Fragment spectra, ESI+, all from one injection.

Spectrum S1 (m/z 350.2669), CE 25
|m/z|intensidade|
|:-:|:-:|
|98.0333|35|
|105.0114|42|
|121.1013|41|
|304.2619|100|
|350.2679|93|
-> Best ion formula, uncertain: C19H37NNaO3+. Confidence 0.68. Observed at 1323 s.
Peaks: 121.1013: C9H13+; 304.2619: C18H35NNaO+ (CH2O2 lost); 350.2679: precursor
Possible structures for C19H37NO3 [M+Na]+ (probability): Val-C14:0, CCCCCCCCCCCCCC(=O)NC(C(=O)O)C(C)C: 0.12; Ala-C16:0, CCCCCCCCCCCCCCCC(=O)NC(C)C(=O)O: 0.04; none of these: 0.84

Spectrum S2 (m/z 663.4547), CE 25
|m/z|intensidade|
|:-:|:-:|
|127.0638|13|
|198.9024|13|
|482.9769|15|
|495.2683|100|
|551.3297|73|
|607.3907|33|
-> Likely Tris(2,4-di-tert-butylphenyl)phosphate, CC(C)(C)c1ccc(OP(=O)(Oc2ccc(C(C)(C)C)cc2C(C)(C)C)Oc2ccc(C(C)(C)C)cc2C(C)(C)C)c(C(C)(C)C)c1 (C42H63O4P, [M+H]+). Class: Organic phosphoric acids and derivatives. Confidence 0.78. Observed at 1324 s.
Peaks: 495.2683: C30H40O4P+; 551.3297: C34H48O4P+
Possible structures for C42H63O4P [M+H]+ (probability): Tris(2,4-di-tert-butylphenyl)phosphate, CC(C)(C)c1ccc(OP(=O)(Oc2ccc(C(C)(C)C)cc2C(C)(C)C)Oc2ccc(C(C)(C)C)cc2C(C)(C)C)c(C(C)(C)C)c1: 0.78; tris(3,5-ditert-butylphenyl) phosphate, CC(C)(C)c1cc(OP(=O)(Oc2cc(C(C)(C)C)cc(C(C)(C)C)c2)Oc2cc(C(C)(C)C)cc(C(C)(C)C)c2)cc(C(C)(C)C)c1: 0.04; none of these: 0.18

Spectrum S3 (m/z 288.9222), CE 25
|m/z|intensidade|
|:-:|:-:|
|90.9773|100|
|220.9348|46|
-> Reads as inorganic or metal-containing ion. Confidence 0.65. Observed at 1324 s.

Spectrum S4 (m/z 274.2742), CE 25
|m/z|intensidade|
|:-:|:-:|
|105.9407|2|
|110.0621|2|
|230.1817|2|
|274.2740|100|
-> Best ion formula, uncertain: C16H36NO2+. Observed at 1325 s.

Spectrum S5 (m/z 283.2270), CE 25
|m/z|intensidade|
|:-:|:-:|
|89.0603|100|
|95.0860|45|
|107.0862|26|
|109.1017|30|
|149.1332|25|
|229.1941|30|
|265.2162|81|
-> Best ion formula, uncertain: C17H31O3+. Confidence 0.88. The spectrum may be mixed. Observed at 1325 s.
Peaks: 95.0860: C7H11+; 107.0862: C8H11+; 109.1017: C8H13+; 149.1332: C11H17+

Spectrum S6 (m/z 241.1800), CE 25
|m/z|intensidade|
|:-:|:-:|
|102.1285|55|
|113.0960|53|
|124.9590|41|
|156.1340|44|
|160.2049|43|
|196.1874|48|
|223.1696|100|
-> Best ion formula, uncertain: C14H25O3+. The spectrum may be mixed. Observed at 1325 s.

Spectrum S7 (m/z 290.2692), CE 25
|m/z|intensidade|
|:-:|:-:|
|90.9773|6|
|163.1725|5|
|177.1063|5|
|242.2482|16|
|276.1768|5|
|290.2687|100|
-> Ion formula C16H36NO3+; adduct and structure open. Observed at 1326 s.

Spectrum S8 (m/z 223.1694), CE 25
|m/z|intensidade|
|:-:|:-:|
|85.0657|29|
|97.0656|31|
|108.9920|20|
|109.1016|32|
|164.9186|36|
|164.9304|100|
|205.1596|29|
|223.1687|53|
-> Precursor loses H2O to 205.1596. By mass alone: 109.1016 C8H13+, 97.0656 C6H9O+, 85.0657 C5H9O+. Observed at 1326 s.

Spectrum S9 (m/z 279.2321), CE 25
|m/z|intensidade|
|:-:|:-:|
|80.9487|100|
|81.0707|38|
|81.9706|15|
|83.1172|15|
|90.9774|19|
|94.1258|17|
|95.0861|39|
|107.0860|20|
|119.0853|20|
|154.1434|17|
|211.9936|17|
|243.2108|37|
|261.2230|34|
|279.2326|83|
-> Ion formula C18H31O2+; adduct and structure open. A better scan would help confirm this. The spectrum may be mixed. Observed at 1327 s.

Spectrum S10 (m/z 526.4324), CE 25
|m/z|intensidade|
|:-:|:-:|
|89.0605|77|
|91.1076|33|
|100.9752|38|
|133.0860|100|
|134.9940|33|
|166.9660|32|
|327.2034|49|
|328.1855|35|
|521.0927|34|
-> Ion C27H60NO8+, likely [M+NH4]+ of C27H56O8; structure open. Class: Organooxygen compounds. A better scan would help confirm this. Confidence 0.92. Observed at 1328 s.
Peaks: 134.9940: C3H3O6+; 327.2034: C14H31O8+
Possible structures for C27H56O8 [M+NH4]+ (probability): CCCCCCCCCCCCCOCCOCCOCCOCCOCCOCCOCCO: 0.17; CCCCCCCCCCCC(C)OCCOCCOCCOCCOCCOCCOCCO (in silico): 0.09; none of these: 0.74

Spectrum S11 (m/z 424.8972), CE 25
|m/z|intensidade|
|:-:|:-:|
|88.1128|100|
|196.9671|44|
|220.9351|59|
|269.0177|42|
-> Reads as inorganic or metal-containing ion. A better scan would help confirm this. Confidence 0.78. The spectrum may be mixed. Observed at 1328 s.

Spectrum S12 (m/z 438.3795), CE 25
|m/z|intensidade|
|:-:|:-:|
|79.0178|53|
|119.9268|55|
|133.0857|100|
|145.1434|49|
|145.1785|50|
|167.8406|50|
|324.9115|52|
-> Best ion formula, uncertain: C23H52NO6+. A better scan would help confirm this. Observed at 1328 s.

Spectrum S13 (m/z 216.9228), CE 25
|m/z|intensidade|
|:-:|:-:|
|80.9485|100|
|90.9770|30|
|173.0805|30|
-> Reads as salt cluster ion (C2H2O4ClNa4+). Confidence 0.97. The spectrum may be mixed. Observed at 1328 s.

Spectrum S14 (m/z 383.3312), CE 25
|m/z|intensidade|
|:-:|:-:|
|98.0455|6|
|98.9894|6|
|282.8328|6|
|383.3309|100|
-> Best ion formula, uncertain: C27H43O+. A better scan would help confirm this. Observed at 1329 s.

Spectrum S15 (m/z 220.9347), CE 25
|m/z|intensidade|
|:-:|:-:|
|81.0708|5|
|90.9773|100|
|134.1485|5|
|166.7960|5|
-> Reads as inorganic or metal-containing ion. Confidence 0.65. Observed at 1329 s.

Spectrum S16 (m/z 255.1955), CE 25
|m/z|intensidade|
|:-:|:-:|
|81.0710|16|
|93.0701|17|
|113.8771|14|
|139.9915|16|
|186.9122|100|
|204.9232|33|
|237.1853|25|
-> Best ion formula, uncertain: C15H27O3+. This ion alone may not settle the call. Some main peaks are unassigned, so the spectrum may be mixed. The spectrum may be mixed. Observed at 1330 s.

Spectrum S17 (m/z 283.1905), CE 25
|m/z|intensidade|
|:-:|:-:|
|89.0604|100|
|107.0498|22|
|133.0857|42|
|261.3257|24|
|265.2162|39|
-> Best ion formula, uncertain: C16H27O4+. Confidence 0.56. The spectrum may be mixed. Observed at 1330 s.
Peaks: 107.0498: C7H7O+
Possible structures for C16H26O4 [M+H]+ (probability): 2-[2-[2-(2-butylphenoxy)ethoxy]ethoxy]ethanol, CCCCc1ccccc1OCCOCCOCCO: 0.12; none of these: 0.88

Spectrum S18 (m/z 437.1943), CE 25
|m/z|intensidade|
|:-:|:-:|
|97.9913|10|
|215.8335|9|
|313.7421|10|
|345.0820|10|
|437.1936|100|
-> Best ion formula, uncertain: C24H30NaO6+. This ion alone may not settle the call. Observed at 1331 s.

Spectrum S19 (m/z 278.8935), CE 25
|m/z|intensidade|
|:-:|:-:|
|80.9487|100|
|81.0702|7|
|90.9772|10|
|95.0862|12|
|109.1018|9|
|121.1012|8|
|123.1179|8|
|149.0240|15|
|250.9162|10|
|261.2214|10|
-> Reads as inorganic or metal-containing ion. A better scan would help confirm this. Confidence 0.78. The spectrum may be mixed. Observed at 1331 s.

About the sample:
Mass spectrometer: Thermo Q Exactive Orbitrap
Run type: pooled QC
Method: positive ion mode
Sample: chromatography: Reversed phase; ACQUITY UPLC CSH C18 (150 x 2.1mm,1.7um); sample source: Renal cancer cells (RCC4) Factor Value[Ion; material: Renal cancer cells (RCC4)
Study: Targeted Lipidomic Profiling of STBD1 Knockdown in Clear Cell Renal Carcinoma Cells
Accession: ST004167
